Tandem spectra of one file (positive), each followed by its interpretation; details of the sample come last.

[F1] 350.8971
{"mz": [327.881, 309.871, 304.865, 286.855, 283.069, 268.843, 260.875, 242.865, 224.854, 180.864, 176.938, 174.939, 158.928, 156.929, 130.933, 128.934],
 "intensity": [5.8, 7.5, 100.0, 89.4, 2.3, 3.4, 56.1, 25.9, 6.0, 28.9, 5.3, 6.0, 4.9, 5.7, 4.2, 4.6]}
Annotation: Reads as inorganic or metal-containing ion. Eluted at 0.9 min.

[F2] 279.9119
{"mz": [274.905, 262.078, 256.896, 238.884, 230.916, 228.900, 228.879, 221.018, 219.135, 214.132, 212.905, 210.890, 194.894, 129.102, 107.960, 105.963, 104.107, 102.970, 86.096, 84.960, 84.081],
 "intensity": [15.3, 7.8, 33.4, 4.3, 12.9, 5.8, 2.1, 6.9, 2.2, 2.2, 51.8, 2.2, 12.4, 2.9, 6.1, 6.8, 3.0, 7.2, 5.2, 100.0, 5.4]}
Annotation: Reads as inorganic or metal-containing ion. Eluted at 0.9 min.

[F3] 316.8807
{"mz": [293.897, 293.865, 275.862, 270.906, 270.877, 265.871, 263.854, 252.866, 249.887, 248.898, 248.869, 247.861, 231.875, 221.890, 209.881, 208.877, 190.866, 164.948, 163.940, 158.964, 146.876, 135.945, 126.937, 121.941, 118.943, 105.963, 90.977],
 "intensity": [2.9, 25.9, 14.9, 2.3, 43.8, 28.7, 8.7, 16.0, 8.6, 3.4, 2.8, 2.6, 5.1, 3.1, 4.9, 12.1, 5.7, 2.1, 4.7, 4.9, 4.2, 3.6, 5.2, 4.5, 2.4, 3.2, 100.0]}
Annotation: Reads as inorganic or metal-containing ion. Eluted at 0.9 min.

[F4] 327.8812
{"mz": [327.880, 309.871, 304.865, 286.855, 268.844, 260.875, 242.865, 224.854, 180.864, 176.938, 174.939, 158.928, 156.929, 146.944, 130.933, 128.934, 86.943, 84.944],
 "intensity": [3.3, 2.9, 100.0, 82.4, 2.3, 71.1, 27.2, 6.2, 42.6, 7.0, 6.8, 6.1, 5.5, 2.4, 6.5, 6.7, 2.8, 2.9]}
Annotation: Reads as inorganic or metal-containing ion. Eluted at 0.9 min.

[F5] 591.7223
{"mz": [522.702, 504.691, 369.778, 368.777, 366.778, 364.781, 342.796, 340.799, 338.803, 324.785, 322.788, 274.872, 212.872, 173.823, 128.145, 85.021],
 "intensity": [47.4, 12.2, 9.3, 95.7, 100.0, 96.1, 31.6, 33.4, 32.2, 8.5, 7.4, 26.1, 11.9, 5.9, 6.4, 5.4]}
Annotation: Reads as inorganic or metal-containing ion. Eluted at 0.9 min.

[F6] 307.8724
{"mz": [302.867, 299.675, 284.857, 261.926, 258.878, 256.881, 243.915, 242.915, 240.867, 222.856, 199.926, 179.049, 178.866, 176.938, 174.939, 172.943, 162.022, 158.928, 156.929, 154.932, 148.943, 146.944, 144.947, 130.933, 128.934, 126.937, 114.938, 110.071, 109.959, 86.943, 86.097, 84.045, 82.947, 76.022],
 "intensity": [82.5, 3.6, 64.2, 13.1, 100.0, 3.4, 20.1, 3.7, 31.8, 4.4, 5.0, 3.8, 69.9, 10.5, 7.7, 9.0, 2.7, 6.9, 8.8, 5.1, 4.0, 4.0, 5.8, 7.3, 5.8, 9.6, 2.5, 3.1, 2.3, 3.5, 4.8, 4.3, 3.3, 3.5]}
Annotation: Reads as inorganic or metal-containing ion. Eluted at 0.9 min.

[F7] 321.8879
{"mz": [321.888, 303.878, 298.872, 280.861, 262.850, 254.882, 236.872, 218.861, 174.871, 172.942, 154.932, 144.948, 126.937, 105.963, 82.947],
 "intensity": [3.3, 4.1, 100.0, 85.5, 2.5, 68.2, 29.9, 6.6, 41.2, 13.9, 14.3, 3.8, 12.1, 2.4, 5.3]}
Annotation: Reads as inorganic or metal-containing ion. Eluted at 0.9 min.

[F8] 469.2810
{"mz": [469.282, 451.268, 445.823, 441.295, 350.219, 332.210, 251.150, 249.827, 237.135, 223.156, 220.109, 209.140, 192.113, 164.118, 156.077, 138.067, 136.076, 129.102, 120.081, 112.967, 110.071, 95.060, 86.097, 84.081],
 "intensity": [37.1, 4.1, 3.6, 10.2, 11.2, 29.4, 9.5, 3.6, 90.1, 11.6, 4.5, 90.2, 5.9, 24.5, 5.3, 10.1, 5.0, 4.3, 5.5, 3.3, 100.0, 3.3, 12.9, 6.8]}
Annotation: Small ions: 164.118 C9H14N3+, 156.077 C6H10N3O2+, 120.081 C8H10N+, 110.071 C5H8N3+, 86.097 C5H12N+, 84.081 C5H10N+. Candidate ion formulas, none certain: C26H37N4O4+ 0.25. Eluted at 1.0 min.

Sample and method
Species: Escherichia coli
Mass spectrometer: Q Exactive
Preparation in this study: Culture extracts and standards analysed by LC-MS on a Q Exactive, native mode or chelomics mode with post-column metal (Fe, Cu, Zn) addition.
Run details: strain: Nissle; method: chelomics with zinc; material: culture extract; treatment: domoic acid
Title: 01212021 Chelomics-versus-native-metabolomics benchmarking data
Tags: siderophore, benchmarking, metal-binding, domoic acid
